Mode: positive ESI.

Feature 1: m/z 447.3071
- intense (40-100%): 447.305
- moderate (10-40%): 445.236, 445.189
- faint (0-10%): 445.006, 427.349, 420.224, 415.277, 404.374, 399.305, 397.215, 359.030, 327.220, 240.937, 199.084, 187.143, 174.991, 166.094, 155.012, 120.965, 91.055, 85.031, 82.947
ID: Tentative composition C27H43O5+. Another ion of the same compound would help confirm this. It comes off at 7.8 min.

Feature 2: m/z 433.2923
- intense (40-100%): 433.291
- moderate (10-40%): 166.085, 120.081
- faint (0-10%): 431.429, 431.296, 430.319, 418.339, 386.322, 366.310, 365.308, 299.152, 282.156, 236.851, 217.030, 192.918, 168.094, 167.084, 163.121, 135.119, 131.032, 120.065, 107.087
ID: Small ions: 120.081 C8H10N+, 120.065 C4H10NO3+. Possible markers: 120.081 (phenylalanine immonium). It comes off at 7.5 min.

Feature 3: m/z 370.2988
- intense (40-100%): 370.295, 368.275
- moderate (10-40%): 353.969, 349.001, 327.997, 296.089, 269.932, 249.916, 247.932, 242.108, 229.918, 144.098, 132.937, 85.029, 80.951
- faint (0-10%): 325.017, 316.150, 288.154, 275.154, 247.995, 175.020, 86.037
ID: Small ions: 85.029 C4H5O2+. It comes off at 5.1 min.

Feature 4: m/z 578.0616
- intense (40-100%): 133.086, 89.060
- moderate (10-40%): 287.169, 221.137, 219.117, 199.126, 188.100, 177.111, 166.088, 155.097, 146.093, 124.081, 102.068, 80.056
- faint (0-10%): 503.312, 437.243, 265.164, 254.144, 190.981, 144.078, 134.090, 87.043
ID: Small ions: 89.060 C4H9O2+, 87.043 C4H7O2+. Possible markers: 89.060 (polyethylene glycol unit). It comes off at 4.4 min.

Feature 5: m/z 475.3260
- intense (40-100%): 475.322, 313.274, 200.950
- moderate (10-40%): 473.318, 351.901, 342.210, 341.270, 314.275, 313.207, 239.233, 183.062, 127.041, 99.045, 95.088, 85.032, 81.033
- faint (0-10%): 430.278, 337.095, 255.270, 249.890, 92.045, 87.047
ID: Tentative composition C25H47O8+. A better scan would help confirm this. It comes off at 9.5 min.

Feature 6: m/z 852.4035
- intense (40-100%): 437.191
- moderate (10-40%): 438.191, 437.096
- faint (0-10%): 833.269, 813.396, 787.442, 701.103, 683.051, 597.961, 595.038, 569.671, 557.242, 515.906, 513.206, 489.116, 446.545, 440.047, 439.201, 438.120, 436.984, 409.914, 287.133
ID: Tentative composition C48H60NaO12+. What was isolated is the M+1 isotope of that ion. (p = 0.77). It comes off at 5.1 min.

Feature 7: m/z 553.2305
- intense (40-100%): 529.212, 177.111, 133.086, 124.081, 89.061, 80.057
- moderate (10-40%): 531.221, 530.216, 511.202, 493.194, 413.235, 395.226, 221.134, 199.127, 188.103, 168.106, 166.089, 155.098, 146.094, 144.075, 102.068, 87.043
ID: Small ions: 89.061 C4H9O2+, 87.043 C4H7O2+. Possible markers: 89.061 (polyethylene glycol unit). It comes off at 4.4 min.

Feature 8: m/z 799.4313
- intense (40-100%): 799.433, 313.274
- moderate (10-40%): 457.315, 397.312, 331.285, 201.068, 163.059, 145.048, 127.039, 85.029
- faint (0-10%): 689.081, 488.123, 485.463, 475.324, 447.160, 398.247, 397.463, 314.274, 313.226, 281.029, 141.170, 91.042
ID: Neutral losses: C12H20O10 to 475.324. Small ions: 85.029 C4H5O2+. It comes off at 5.3 min.

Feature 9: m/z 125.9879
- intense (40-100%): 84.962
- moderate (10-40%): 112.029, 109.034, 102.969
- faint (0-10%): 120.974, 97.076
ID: Likely inorganic or metal-containing ion. A better scan would help confirm this. (p = 0.60). It comes off at 4.8 min.

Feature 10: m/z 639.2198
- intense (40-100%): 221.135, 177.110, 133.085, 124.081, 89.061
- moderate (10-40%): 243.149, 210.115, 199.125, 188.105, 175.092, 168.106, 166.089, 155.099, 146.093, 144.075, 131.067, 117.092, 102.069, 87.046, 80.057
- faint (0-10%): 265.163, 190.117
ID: Ion C33H36KN4O7+, likely [M+K]+ of C33H36N4O7; structure open. Another ion of the same compound would help confirm this. (p = 0.76). It comes off at 4.4 min.
Peak formulas, by exact mass: 146.093: C5H12N3O2+ | 190.117: C7H16N3O3+

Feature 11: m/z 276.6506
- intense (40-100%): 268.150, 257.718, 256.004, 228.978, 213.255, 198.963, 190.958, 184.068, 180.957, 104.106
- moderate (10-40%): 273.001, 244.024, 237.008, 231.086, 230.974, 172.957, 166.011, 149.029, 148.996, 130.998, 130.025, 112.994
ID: Unknown. It comes off at 6.1 min.

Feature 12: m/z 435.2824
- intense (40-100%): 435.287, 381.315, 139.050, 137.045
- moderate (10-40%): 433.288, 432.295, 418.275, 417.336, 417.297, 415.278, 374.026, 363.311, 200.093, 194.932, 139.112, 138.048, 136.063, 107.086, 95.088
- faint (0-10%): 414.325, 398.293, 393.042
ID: Neutral losses: HF to 415.278. Small ions: 107.086 C8H11+. It comes off at 4.7 min.

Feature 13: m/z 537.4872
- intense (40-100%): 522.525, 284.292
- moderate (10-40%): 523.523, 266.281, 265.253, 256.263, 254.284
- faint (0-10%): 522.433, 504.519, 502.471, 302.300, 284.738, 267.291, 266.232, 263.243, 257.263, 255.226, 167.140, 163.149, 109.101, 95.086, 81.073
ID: Tentative composition C34H65O4+. A better scan would help confirm this. Some main peaks are unassigned, so the spectrum may be mixed. It comes off at 10.0 min.

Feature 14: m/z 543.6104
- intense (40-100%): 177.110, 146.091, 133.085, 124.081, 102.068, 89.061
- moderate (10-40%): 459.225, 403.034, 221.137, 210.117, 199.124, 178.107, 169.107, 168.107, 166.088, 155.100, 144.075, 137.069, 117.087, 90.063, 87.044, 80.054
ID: Small ions: 144.075 C5H10N3O2+, 89.061 C4H9O2+, 87.044 C4H7O2+. Possible markers: 89.061 (polyethylene glycol unit). It comes off at 4.4 min.

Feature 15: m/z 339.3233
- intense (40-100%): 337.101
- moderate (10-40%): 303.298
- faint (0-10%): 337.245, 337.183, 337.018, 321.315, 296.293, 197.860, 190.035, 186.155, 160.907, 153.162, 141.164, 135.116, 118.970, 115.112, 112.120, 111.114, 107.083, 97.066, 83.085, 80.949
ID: Tentative composition C22H43O2+. Some main peaks are unassigned, so the spectrum may be mixed. It comes off at 8.6 min.

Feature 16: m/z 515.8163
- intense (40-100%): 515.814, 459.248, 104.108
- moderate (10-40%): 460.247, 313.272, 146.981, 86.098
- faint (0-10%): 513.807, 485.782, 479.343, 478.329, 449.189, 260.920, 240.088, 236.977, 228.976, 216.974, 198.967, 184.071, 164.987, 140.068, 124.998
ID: Small ions: 104.108 C5H14NO+, 86.098 C5H12N+. Possible markers: 104.108 (choline). It comes off at 6.1 min.

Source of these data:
Species: Homo sapiens
Mass spectrometer: impact
Material: feces
Extract: ethanol-water (9:1)
Method: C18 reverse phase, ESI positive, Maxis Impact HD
Clinical group: healthy
Time: day 12
Study: Malawi Legume Study
